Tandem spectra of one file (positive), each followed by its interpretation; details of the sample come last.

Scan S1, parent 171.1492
55.055:43 [C4H7+]
72.045:496 [C3H6NO+]
83.086:143 [C6H11+]
88.076:23
88.953:31
89.071:727 [C3H9N2O+]
90.074:25
148.977:51
171.149:999 [C9H19N2O+ (precursor)]
ID: C9H19N2O+; most likely C9H18N2O as [M+H]+. No structure assigned. Confidence 0.89. Observed at 509 s.
Structure candidates for C9H18N2O [M+H]+, most likely first: 3-Cyclohexyl-1,1-dimethylurea, CN(C)C(=O)NC1CCCCC1, p=14%; not listed, p=86%

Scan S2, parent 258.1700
88.076:110 [C4H10NO+]
95.049:49 [C6H7O+]
106.086:211 [C4H12NO2+]
114.091:45 [C6H12NO+]
138.092:44 [C8H12NO+]
140.107:117 [C8H14NO+]
199.132:43 [C11H19O3+]
208.134:42 [C12H18NO2+]
226.144:113 [C12H20NO3+]
258.170:999 [C13H24NO4+ (precursor)]
ID: Best ion formula, uncertain: C13H24NO4+. Confidence 0.80. Observed at 508 s.

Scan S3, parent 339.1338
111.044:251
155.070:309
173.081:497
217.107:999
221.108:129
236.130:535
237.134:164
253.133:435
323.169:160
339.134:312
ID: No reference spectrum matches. No confident formula. Precursor loses C3H2O3 to 253.133. Observed at 506 s.

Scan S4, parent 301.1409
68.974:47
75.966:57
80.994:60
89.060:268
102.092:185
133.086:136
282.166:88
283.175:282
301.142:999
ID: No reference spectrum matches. No confident formula. Fragments with one fitting formula: 102.092 C5H12NO+, 89.060 C4H9O2+. Observed at 515 s.

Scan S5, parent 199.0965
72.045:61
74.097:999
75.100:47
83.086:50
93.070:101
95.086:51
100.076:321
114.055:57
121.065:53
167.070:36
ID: Best ion formula, uncertain: C10H15O4+. Some main peaks are unassigned, so the spectrum may be mixed. Observed at 507 s.

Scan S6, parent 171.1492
55.055:40 [C4H7+]
72.045:473 [C3H6NO+]
83.086:133 [C6H11+]
88.953:32
89.071:721 [C3H9N2O+]
90.074:27
148.977:47
153.065:22
171.149:999 [C9H19N2O+ (precursor)]
ID: C9H19N2O+; most likely C9H18N2O as [M+H]+. No structure assigned. Confidence 0.89. Observed at 514 s.
Structure candidates for C9H18N2O [M+H]+, most likely first: 3-Cyclohexyl-1,1-dimethylurea, CN(C)C(=O)NC1CCCCC1, p=14%; not listed, p=86%

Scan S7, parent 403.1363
50.995:16
51.940:14
55.068:17
58.070:15
89.060:27 [C4H9O2+]
197.796:20
206.055:473 [C9H11NaO4+•]
207.060:43
403.136:999 [C19H24NaO8+ (precursor)]
ID: Best ion formula, uncertain: C19H24NaO8+. Confidence 0.65. Observed at 514 s.
Structure candidates for C19H24O8 [M+Na]+, most likely first: COc1cc(OC)c(OC(CO)C(O)c2ccc(O)c(OC)c2)c(OC)c1 (in silico), p=11%; COc1cc(C(O)C(CO)Oc2c(OC)cc(CO)cc2OC)ccc1O, p=10%; not listed, p=79%

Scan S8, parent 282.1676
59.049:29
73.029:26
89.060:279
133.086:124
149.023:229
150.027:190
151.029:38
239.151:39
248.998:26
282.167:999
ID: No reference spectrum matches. No confident formula. Fragments with one fitting formula: 89.060 C4H9O2+, 73.029 C3H5O2+, 59.049 C3H7O+. Observed at 511 s.

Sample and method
Species: Mitragyna speciosa
Mass spectrometer: Q Exactive Plus
Strain: red vein
Material: leaf
Method: positive mode, Q Exactive Plus
Study: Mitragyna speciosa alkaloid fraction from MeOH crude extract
